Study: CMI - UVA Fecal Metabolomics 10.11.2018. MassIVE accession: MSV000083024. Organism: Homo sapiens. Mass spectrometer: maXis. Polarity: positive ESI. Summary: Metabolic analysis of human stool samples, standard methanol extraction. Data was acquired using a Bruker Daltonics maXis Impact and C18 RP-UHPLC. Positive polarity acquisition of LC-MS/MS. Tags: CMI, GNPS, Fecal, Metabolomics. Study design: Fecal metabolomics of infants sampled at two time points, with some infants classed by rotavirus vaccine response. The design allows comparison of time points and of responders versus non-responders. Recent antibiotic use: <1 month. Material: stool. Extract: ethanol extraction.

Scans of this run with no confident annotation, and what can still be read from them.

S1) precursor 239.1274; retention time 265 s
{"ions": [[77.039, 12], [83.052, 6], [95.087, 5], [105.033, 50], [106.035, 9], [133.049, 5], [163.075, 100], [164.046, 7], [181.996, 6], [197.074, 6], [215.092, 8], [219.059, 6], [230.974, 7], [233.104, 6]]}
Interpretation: Likely formula C13H18O4 ([M+H]+, ion C13H19O4+).

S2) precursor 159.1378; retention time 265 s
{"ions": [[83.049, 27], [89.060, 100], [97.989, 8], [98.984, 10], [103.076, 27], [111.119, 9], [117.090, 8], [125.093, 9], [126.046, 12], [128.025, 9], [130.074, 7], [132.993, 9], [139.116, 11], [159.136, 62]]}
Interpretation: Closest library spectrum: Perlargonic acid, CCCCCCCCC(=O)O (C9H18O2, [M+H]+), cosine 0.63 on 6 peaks; too weak to name it. Formula candidates: C9H19O2+, score 0.36. Neutral losses: C4H8 to 103.076. Low-mass fragments fit 89.060 C4H9O2+.

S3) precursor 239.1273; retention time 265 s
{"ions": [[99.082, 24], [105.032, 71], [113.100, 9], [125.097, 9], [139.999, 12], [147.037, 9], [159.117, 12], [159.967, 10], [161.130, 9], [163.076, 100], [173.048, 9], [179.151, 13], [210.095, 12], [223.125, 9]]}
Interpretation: Composition C13H19O4+; not identified further. This scan alone may not settle the call.

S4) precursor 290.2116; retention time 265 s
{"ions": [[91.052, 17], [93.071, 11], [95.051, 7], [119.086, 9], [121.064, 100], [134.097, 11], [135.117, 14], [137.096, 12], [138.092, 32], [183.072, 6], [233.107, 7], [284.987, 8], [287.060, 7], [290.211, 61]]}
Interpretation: Likely formula C18H27NO2 ([M+H]+, ion C18H28NO2+). Class: Phenols.

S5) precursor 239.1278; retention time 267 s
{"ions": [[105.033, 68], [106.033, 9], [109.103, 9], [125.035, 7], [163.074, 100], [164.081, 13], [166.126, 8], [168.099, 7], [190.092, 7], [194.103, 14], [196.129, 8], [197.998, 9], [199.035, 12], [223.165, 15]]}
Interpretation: Likely formula C13H18O4 ([M+H]+, ion C13H19O4+). Class: Benzene and substituted derivatives.
Possible structures for C13H18O4 [M+H]+ (probability): 1-(2-hydroxypropoxy)propan-2-yl benzoate, CC(O)COCC(C)OC(=O)c1ccccc1 14%; other 86%

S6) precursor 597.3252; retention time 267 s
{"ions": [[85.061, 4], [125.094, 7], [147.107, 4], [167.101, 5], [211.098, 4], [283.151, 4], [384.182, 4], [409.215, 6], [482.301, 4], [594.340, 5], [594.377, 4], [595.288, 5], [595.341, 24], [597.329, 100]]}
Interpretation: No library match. No confident formula.

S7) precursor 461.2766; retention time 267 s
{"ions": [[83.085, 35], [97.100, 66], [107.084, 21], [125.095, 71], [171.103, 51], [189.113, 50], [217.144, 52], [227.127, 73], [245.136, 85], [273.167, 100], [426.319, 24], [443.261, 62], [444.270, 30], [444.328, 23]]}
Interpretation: Tentative composition C23H41O9+. This scan alone may not settle the call.

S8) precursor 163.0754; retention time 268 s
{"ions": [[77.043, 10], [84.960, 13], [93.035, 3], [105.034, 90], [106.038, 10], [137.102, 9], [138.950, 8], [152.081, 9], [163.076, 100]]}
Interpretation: Tentative composition C10H11O2+. Possibly formed in the source.
